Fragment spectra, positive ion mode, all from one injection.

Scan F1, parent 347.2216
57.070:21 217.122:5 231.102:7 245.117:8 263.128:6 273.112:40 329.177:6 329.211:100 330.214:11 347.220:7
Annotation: Likely formula C21H30O4 ([M+H]+, ion C21H31O4+). Retention 5.1 min.
Peak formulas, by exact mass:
  57.070 C4H9+
  217.122 C14H17O2+ (C7H14O2 lost)
  231.102 C14H15O3+ (C7H16O lost)
  245.117 C15H17O3+ (C6H14O lost)
  263.128 C15H19O4+ (C6H12 lost)
  329.211 C21H29O3+ (H2O lost)
  347.220 C21H31O4+ (precursor)

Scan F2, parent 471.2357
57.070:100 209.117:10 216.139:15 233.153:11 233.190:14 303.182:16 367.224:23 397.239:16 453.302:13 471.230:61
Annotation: Tentative formulas, best first: C25H36NaO7+ (82% of fragment height). By mass alone: 57.070 C4H9+. Retention 5.2 min.

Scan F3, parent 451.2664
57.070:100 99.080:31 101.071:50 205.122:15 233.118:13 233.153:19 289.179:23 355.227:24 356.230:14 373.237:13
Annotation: Likely formula C23H40O7 ([M+Na]+, ion C23H40NaO7+). This ion alone may not settle the call. Retention 5.2 min.
Peak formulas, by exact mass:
  57.070 C4H9+
  99.080 C6H11O+
  205.122 C13H17O2+
  233.118 C14H17O3+
  233.153 C15H21O2+
  289.179 C16H26NaO3+ (C7H14O4 lost)
  355.227 C23H31O3+ (H9NaO4 lost)

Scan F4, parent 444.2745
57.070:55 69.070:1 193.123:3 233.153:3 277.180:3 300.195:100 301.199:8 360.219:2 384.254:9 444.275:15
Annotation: Best ion formula, uncertain: C26H38NO5+. Retention 5.2 min.
Peak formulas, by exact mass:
  57.070 C4H9+
  300.195 C19H26NO2+ (C7H12O3 lost)
  384.254 C24H34NO3+ (C2H4O2 lost)
  444.275 C26H38NO5+ (precursor)

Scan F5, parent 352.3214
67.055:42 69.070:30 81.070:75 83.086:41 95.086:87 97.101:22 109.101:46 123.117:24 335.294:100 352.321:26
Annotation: A weak lead: FA 22:3, C22H38O2, [M+NH4]+. Retention 5.2 min.
Peak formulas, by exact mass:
  67.055 C5H7+
  69.070 C5H9+
  81.070 C6H9+
  83.086 C6H11+
  95.086 C7H11+
  97.101 C7H13+
  109.101 C8H13+
  123.117 C9H15+
  335.294 C22H39O2+ (NH3 lost)
  352.321 C22H42NO2+ (precursor)

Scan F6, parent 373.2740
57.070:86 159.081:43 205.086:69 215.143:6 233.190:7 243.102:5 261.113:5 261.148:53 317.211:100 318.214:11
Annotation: Likely formula C24H36O3 ([M+H]+, ion C24H37O3+). Retention 5.2 min.
Peak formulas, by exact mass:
  57.070 C4H9+
  159.081 C11H11O+
  205.086 C12H13O3+ (C12H24 lost)
  215.143 C15H19O+ (C9H18O2 lost)
  233.190 C16H25O+ (C8H12O2 lost)
  261.148 C16H21O3+ (C8H16 lost)
  317.211 C20H29O3+ (C4H8 lost)

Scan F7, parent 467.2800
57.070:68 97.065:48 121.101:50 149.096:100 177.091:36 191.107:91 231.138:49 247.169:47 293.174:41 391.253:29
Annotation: Tentative formulas, best first: C29H39O5+ (95% of fragment height). Assuming C29H39O5+: fragments: 293.174 C17H25O4+, 247.169 C16H23O2+, 231.138 C15H19O2+, 191.107 C12H15O2+, 177.091 C11H13O2+, 149.096 C10H13O+, 121.101 C9H13+, 97.065 C6H9O+, 57.070 C4H9+. Retention 5.2 min.

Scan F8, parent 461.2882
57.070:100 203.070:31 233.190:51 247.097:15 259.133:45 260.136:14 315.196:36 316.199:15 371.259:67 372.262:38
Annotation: Best ion formula, uncertain: C27H41O6+. Retention 5.2 min.
Peak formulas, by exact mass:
  57.070 C4H9+
  203.070 C12H11O3+
  233.190 C16H25O+
  247.097 C14H15O4+
  259.133 C16H19O3+
  315.196 C20H27O3+ (C7H14O3 lost)
  371.259 C24H35O3+ (C3H6O3 lost)

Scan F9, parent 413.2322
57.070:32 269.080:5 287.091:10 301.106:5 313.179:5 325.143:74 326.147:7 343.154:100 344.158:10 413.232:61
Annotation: Best ion formula, uncertain: C23H34NaO5+. This ion alone may not settle the call. Retention 5.2 min.

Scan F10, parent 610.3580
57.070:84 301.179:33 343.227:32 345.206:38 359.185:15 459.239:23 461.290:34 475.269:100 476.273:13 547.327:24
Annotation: Likely formula C32H48O10 ([M+NH4]+, ion C32H52NO10+). This scan alone may not settle the call. Retention 5.2 min.
Peak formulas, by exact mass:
  57.070 C4H9+
  301.179 C19H25O3+
  343.227 C22H31O3+
  345.206 C21H29O4+
  359.185 C21H27O5+
  461.290 C27H41O6+ (C5H11NO4 lost)
  475.269 C27H39O7+ (C5H13NO3 lost)
  547.327 C31H47O8+ (CH5NO2 lost)

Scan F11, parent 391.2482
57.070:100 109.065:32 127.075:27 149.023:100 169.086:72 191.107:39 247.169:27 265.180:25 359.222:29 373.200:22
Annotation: Likely formula C23H34O5 ([M+H]+, ion C23H35O5+). Retention 5.2 min.
Peak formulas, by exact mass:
  57.070 C4H9+
  109.065 C7H9O+
  127.075 C7H11O2+
  149.023 C8H5O3+
  169.086 C9H13O3+
  191.107 C12H15O2+
  247.169 C16H23O2+ (C7H12O3 lost)
  265.180 C16H25O3+ (C7H10O2 lost)
  359.222 C22H31O4+ (CH4O lost)

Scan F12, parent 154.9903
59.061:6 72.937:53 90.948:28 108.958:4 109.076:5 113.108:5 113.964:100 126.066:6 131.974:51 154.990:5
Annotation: Reads as inorganic or metal-containing ion. Retention 5.2 min.

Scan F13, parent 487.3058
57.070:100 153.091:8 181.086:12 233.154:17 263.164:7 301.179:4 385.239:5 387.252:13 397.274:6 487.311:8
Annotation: Best ion formula, uncertain: C29H43O6+. Retention 5.3 min.
Peak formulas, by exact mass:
  57.070 C4H9+
  153.091 C9H13O2+
  181.086 C10H13O3+
  233.154 C15H21O2+
  263.164 C16H23O3+
  301.179 C19H25O3+ (C10H18O3 lost)
  385.239 C24H33O4+ (C5H10O2 lost)
  387.252 C24H35O4+ (C5H8O2 lost)
  397.274 C26H37O3+ (C3H6O3 lost)
  487.311 C29H43O6+ (precursor)

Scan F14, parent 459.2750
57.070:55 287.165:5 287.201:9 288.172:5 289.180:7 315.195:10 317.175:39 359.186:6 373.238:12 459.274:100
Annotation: Best ion formula, uncertain: C27H39O6+. Retention 5.3 min.
Peak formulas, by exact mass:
  57.070 C4H9+
  287.165 C18H23O3+ (C9H16O3 lost)
  287.201 C19H27O2+ (C8H12O4 lost)
  289.180 C18H25O3+ (C9H14O3 lost)
  315.195 C20H27O3+ (C7H12O3 lost)
  317.175 C19H25O4+ (C8H14O2 lost)
  359.186 C21H27O5+ (C6H12O lost)
  373.238 C23H33O4+ (C4H6O2 lost)
  459.274 C27H39O6+ (precursor)

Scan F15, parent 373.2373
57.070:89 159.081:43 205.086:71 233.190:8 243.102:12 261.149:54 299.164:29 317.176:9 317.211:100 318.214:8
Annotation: Likely formula C23H32O4 ([M+H]+, ion C23H33O4+). Retention 5.3 min.
Peak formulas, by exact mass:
  57.070 C4H9+
  159.081 C11H11O+
  205.086 C12H13O3+ (C11H20O lost)
  233.190 C16H25O+ (C7H8O3 lost)
  243.102 C15H15O3+ (C8H18O lost)
  261.149 C16H21O3+ (C7H12O lost)
  299.164 C19H23O3+ (C4H10O lost)
  317.176 C19H25O4+ (C4H8 lost)
  317.211 C20H29O3+ (C3H4O lost)

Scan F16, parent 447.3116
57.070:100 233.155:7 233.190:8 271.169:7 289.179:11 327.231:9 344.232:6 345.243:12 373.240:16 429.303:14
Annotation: Ion formula C27H43O5+; adduct and structure open. This scan alone may not settle the call. Retention 5.3 min.
Peak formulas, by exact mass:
  57.070 C4H9+
  233.155 C15H21O2+
  233.190 C16H25O+
  271.169 C18H23O2+ (C9H20O3 lost)
  289.179 C18H25O3+ (C9H18O2 lost)
  327.231 C22H31O2+ (C5H12O3 lost)
  345.243 C22H33O3+ (C5H10O2 lost)
  373.240 C23H33O4+ (C4H10O lost)

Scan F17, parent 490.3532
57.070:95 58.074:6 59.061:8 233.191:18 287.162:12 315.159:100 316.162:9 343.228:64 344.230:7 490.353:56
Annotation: Best ion formula, uncertain: C29H48NO5+. Retention 5.3 min.
Peak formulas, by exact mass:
  57.070 C4H9+
  233.191 C16H25O+
  343.228 C22H31O3+ (C7H17NO2 lost)
  490.353 C29H48NO5+ (precursor)

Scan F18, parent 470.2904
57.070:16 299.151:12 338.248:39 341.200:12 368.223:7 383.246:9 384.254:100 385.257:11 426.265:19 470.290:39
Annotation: Best ion formula, uncertain: C28H40NO5+. Retention 5.3 min.
Peak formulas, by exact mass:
  57.070 C4H9+
  299.151 C18H21NO3+•
  338.248 C23H32NO+ (C5H8O4 lost)
  341.200 C21H27NO3+•
  368.223 C23H30NO3+ (C5H10O2 lost)
  384.254 C24H34NO3+ (C4H6O2 lost)
  426.265 C26H36NO4+ (C2H4O lost)
  470.290 C28H40NO5+ (precursor)

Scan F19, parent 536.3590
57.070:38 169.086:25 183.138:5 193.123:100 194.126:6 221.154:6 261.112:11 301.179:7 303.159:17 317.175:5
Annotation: Likely formula C30H46O7 ([M+NH4]+, ion C30H50NO7+). This scan alone may not settle the call. Retention 5.3 min.
Peak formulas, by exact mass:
  57.070 C4H9+
  169.086 C9H13O3+
  183.138 C11H19O2+
  193.123 C12H17O2+
  221.154 C14H21O2+
  261.112 C15H17O4+
  301.179 C19H25O3+
  303.159 C18H23O4+
  317.175 C19H25O4+

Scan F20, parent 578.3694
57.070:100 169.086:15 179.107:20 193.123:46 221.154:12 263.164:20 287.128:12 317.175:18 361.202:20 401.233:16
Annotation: Likely formula C32H48O8 ([M+NH4]+, ion C32H52NO8+). Retention 5.3 min.
Peak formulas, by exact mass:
  57.070 C4H9+
  169.086 C9H13O3+
  179.107 C11H15O2+
  193.123 C12H17O2+
  221.154 C14H21O2+
  263.164 C16H23O3+
  287.128 C17H19O4+
  317.175 C19H25O4+
  361.202 C21H29O5+
  401.233 C24H33O5+ (C8H19NO3 lost)

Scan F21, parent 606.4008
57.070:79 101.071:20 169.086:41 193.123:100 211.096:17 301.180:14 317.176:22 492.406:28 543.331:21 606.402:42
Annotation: Best ion formula, uncertain: C34H56NO8+. Retention 5.4 min.
Peak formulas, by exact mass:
  57.070 C4H9+
  169.086 C9H13O3+
  193.123 C12H17O2+
  211.096 C11H15O4+
  301.180 C19H25O3+
  317.176 C19H25O4+
  492.406 C30H54NO4+ (C4H2O4 lost)
  543.331 C32H47O7+ (C2H9NO lost)
  606.402 C34H56NO8+ (precursor)

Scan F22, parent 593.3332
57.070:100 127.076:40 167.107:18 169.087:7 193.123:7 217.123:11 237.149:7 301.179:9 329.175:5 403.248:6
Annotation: Best ion formula, uncertain: C32H49O10+. This ion alone may not settle the call. Retention 5.4 min.
Peak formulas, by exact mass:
  57.070 C4H9+
  127.076 C7H11O2+
  167.107 C10H15O2+
  169.087 C9H13O3+
  193.123 C12H17O2+
  217.123 C14H17O2+
  237.149 C14H21O3+
  301.179 C19H25O3+
  329.175 C20H25O4+
  403.248 C24H35O5+ (C8H14O5 lost)

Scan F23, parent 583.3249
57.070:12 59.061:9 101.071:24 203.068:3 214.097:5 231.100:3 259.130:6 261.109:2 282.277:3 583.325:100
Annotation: Ion formula C32H48NaO8+; adduct and structure open. This ion alone may not settle the call. Retention 5.4 min.

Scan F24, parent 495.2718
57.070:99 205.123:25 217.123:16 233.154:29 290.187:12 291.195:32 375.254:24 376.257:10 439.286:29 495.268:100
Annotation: Tentative formulas, best first: C28H40NaO6+ (94% of fragment height). By mass alone: 57.070 C4H9+. Retention 5.4 min.

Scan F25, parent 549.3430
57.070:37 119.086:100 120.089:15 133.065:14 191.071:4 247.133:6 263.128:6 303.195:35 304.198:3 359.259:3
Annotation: Best ion formula, uncertain: C31H49O8+. This ion alone may not settle the call. Retention 5.4 min.
Peak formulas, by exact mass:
  57.070 C4H9+
  119.086 C9H11+
  133.065 C9H9O+
  247.133 C15H19O3+
  263.128 C15H19O4+
  303.195 C19H27O3+

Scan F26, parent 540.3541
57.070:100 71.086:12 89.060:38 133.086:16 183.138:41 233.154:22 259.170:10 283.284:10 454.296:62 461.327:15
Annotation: Tentative formulas, best first: C29H50NO8+ (87% of fragment height). Assuming C29H50NO8+: peaks explained: 461.327 C28H45O5+, 454.296 C28H40NO4+, 259.170 C17H23O2+, 233.154 C15H21O2+, 183.138 C11H19O2+, 71.086 C5H11+, 57.070 C4H9+. Retention 5.4 min.

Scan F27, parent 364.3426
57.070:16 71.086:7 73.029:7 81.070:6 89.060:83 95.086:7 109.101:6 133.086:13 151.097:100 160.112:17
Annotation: Likely formula C20H42O4 ([M+NH4]+, ion C20H46NO4+). Retention 5.4 min.
Peak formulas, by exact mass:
  57.070 C4H9+
  71.086 C5H11+
  73.029 C3H5O2+
  81.070 C6H9+
  95.086 C7H11+
  109.101 C8H13+
  151.097 C6H15O4+
Structure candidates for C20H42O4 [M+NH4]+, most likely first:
  51% 2-[2-(2-tetradecoxyethoxy)ethoxy]ethanol, CCCCCCCCCCCCCCOCCOCCOCCO
  5% 2-[2-(2-tetradecan-2-yloxyethoxy)ethoxy]ethanol, CCCCCCCCCCCCC(C)OCCOCCOCCO
  44% something else

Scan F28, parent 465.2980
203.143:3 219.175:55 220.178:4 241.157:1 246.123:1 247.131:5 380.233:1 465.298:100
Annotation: Best ion formula, uncertain: C28H42NaO4+. Retention 5.4 min.
Peak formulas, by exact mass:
  203.143 C14H19O+
  219.175 C15H23O+
  247.131 C13H20NaO3+
  465.298 C28H42NaO4+ (precursor)

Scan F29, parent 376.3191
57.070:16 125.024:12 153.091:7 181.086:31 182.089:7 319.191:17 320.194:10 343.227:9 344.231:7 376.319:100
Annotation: Ion formula C22H43NNaO2+; adduct and structure open. This ion alone may not settle the call. Retention 5.4 min.

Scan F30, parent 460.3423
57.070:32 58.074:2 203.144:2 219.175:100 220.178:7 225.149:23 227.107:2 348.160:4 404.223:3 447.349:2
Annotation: Likely formula C28H42O4 ([M+NH4]+, ion C28H46NO4+). This scan alone may not settle the call. Retention 5.4 min.
Peak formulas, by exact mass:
  57.070 C4H9+
  219.175 C15H23O+
  225.149 C13H21O3+

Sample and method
Source given for the study: environmental samples
Instrument: Q Exactive
Preparation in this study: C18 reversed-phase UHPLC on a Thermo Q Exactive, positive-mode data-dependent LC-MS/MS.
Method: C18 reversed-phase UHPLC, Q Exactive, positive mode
Dataset: EMP 500 Metabolomics
Tags: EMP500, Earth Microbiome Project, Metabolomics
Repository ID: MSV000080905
